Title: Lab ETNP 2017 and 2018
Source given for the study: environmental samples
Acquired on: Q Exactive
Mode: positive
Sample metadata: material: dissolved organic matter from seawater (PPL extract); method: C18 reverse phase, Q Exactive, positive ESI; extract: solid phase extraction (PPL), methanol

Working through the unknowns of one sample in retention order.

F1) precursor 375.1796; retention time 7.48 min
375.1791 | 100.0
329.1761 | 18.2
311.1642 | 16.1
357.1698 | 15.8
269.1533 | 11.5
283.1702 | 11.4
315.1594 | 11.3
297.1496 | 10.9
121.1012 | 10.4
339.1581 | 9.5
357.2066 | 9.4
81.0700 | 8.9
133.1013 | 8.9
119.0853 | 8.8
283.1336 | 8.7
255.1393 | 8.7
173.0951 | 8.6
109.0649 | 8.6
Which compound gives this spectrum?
The ion is C21H27O6+.
Peak formulas, by exact mass: 81.0700: C6H9+; 109.0649: C7H9O+; 119.0853: C9H11+; 121.1012: C9H13+; 133.1013: C10H13+; 269.1533: C18H21O2+ (C3H6O4 lost); 283.1336: C18H19O3+ (C3H8O3 lost); 283.1702: C19H23O2+ (C2H4O4 lost); 297.1496: C19H21O3+ (C2H6O3 lost); 311.1642: C20H23O3+ (CH2O2 + H2O lost); 315.1594: C19H23O4+ (C2H4O2 lost); 339.1581: C21H23O4+ (2 H2O lost); 357.1698: C21H25O5+ (H2O lost); 375.1791: C21H27O6+ precursor

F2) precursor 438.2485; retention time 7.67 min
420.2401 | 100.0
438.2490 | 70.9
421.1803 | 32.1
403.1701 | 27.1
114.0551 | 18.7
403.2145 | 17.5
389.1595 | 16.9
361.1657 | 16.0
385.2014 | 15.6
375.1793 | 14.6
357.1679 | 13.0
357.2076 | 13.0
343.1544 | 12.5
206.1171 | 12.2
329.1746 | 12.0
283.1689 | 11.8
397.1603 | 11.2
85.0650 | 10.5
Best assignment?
The ion is C23H36NO7+.

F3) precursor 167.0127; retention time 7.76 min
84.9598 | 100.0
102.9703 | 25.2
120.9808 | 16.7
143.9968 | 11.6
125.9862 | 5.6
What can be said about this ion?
Likely inorganic or metal-containing ion.

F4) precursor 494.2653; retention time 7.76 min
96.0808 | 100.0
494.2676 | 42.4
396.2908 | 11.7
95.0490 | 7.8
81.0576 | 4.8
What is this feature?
Ranked ion formulas (unconfirmed): C28H36N3O5+, score 0.69. The first would be C28H35N3O5 as [M+H]+. If C28H36N3O5+: assigned ions: 96.0808 C6H10N+, 95.0490 C6H7O+.

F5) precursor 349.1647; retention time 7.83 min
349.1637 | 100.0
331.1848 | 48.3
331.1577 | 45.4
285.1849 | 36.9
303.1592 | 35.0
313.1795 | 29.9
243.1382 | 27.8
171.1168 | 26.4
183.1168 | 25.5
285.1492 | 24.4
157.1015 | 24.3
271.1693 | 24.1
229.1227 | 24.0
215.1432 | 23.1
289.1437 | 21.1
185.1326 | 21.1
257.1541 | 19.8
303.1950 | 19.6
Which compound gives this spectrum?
Likely formula C19H24O6 ([M+H]+, ion C19H25O6+).
Peak formulas, by exact mass: 157.1015: C12H13+ (C7H12O6 lost); 171.1168: C13H15+ (C6H10O6 lost); 183.1168: C14H15+ (C5H10O6 lost); 185.1326: C14H17+ (C5H8O6 lost); 215.1432: C15H19O+ (C4H6O5 lost); 229.1227: C15H17O2+ (C4H8O4 lost); 243.1382: C16H19O2+ (C3H6O4 lost); 257.1541: C17H21O2+ (C2H4O4 lost); 271.1693: C18H23O2+ (CH2O4 lost); 285.1492: C18H21O3+ (CH2O2 + H2O lost); 289.1437: C17H21O4+ (C2H4O2 lost); 303.1592: C18H23O4+ (CH2O2 lost); 349.1637: C19H25O6+ precursor

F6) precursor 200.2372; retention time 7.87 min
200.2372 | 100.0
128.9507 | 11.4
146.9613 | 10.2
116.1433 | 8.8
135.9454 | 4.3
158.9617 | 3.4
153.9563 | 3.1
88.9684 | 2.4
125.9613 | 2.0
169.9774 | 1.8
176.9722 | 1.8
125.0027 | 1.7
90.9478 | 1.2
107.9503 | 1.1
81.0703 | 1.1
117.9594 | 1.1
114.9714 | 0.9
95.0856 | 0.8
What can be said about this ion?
Ion formula probably C13H30N+. The call may need more than this one scan.

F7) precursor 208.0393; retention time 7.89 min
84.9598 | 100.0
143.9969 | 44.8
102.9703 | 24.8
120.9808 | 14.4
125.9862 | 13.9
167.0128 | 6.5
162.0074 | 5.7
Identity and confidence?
Reads as calcium adduct ion (CaC7H10N3O2+).

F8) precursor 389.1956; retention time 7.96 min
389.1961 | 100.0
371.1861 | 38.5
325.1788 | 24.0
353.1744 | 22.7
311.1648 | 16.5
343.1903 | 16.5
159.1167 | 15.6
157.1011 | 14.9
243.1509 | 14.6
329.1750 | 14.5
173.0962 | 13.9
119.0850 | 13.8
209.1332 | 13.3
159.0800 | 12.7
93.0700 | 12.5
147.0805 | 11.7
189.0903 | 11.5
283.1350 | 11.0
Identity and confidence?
Likely formula C22H28O6 ([M+H]+, ion C22H29O6+).
Peak formulas, by exact mass: 93.0700: C7H9+; 119.0850: C9H11+; 147.0805: C10H11O+; 157.1011: C12H13+; 159.0800: C11H11O+; 159.1167: C12H15+; 173.0962: C12H13O+; 189.0903: C12H13O2+; 209.1332: C16H17+ (C6H12O6 lost); 311.1648: C20H23O3+ (C2H6O3 lost); 329.1750: C20H25O4+ (C2H4O2 lost); 343.1903: C21H27O4+ (CH2O2 lost); 353.1744: C22H25O4+ (2 H2O lost); 371.1861: C22H27O5+ (H2O lost); 389.1961: C22H29O6+ precursor
Candidates for C22H28O6 [M+H]+, with the chance of each: Quassin, COC1=CC(C)C2CC3OC(=O)CC4C(C)=C(OC)C(=O)C(C2(C)C1=O)C34C, p=30%; COC1=CC(C)C2CC3OC(=O)C=C4C(C)C5OCOC5C(C43C)C2(C)C1=O, p=8%; CC(=O)CC1C2=C(O)CC(CC(O)CC3C=CC4C(=O)C(C)CC4C31)C(=O)O2, p=4%; CC(C)C1(C)CC2OC23C2(C)CCC4=C(COC4=O)C2CC2OC23C1(O)C=O, p=4%; COC1=CC(C)C2CC3OC(=O)CC4C(C)=C(CO)C(=O)C(C2(C)C1=O)C34C, p=3%; not listed, p=51%

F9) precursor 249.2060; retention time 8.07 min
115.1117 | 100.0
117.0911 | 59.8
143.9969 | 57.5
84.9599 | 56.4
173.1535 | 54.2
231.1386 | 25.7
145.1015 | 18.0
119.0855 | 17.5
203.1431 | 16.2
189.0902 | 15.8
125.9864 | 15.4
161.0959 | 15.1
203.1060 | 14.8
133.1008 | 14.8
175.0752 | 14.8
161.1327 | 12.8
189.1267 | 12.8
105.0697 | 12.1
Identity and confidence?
Likely formula C13H28O4 ([M+H]+, ion C13H29O4+).

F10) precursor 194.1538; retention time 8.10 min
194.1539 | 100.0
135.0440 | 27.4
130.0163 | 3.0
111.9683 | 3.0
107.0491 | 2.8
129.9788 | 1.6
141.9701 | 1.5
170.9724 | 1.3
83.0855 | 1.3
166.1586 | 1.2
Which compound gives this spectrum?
Ion formula probably C12H20NO+.

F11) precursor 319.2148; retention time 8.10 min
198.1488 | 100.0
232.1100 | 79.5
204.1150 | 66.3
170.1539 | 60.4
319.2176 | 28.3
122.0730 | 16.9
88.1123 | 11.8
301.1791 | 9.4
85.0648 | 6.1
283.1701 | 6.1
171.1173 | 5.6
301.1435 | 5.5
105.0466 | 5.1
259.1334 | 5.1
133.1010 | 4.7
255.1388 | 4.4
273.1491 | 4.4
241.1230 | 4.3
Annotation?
By mass alone: 171.1173 C13H15+, 170.1539 C10H20NO+, 88.1123 C5H14N+, 85.0648 C5H9O+.

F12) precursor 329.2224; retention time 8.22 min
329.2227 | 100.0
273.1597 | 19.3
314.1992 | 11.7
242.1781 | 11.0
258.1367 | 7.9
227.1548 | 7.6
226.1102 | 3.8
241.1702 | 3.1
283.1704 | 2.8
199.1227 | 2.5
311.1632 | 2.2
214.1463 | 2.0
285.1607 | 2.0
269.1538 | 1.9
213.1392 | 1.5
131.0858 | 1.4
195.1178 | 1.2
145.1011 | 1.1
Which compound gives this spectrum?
Likely formula C20H28N2O2 ([M+H]+, ion C20H29N2O2+).
Peak formulas, by exact mass: 131.0858: C10H11+ (C10H18N2O2 lost); 145.1011: C11H13+ (C9H16N2O2 lost); 195.1178: C15H15+ (C5H14N2O2 lost); 199.1227: C13H15N2+ (C7H14O2 lost); 213.1392: C14H17N2+ (C6H12O2 lost); 214.1463: C14H18N2+•; 226.1102: C14H14N2O+•; 227.1548: C15H19N2+ (C5H10O2 lost); 241.1702: C16H21N2+ (C4H8O2 lost); 242.1781: C16H22N2+•; 258.1367: C15H18N2O2+•; 269.1538: C18H21O2+ (C2H8N2 lost); 273.1597: C16H21N2O2+ (C4H8 lost); 285.1607: C17H21N2O2+ (C3H8 lost); 314.1992: C19H26N2O2+•; 329.2227: C20H29N2O2+ precursor

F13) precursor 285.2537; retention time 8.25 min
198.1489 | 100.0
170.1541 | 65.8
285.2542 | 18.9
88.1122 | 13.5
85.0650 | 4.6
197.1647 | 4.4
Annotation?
Tentatively N,N'-dipentylhexanediamide, CCCCCNC(=O)CCCCC(=O)NCCCCC (C16H32N2O2, [M+H]+). Likely class: Fatty Acyls.
Peak formulas, by exact mass: 85.0650: C5H9O+; 88.1122: C5H14N+ (C11H19NO2 lost); 170.1541: C10H20NO+ (C6H13NO lost); 197.1647: C11H21N2O+ (C5H12O lost); 198.1489: C11H20NO2+ (C5H13N lost); 285.2542: C16H33N2O2+ precursor
Candidates for C16H32N2O2 [M+H]+, with the chance of each: N,N'-dipentylhexanediamide, CCCCCNC(=O)CCCCC(=O)NCCCCC, p=57%; N,N'-bis(3-methylbutyl)hexanediamide, CC(C)CCNC(=O)CCCCC(=O)NCCC(C)C, p=6%; not listed, p=37%

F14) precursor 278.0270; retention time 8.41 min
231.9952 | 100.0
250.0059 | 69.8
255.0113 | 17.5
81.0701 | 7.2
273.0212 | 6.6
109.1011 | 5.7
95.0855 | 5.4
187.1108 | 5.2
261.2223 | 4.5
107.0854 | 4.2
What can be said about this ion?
Likely metal adduct ion.

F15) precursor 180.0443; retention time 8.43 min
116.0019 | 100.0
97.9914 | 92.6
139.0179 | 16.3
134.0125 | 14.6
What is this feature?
Reads as calcium adduct ion (CaC6H10N3O+).
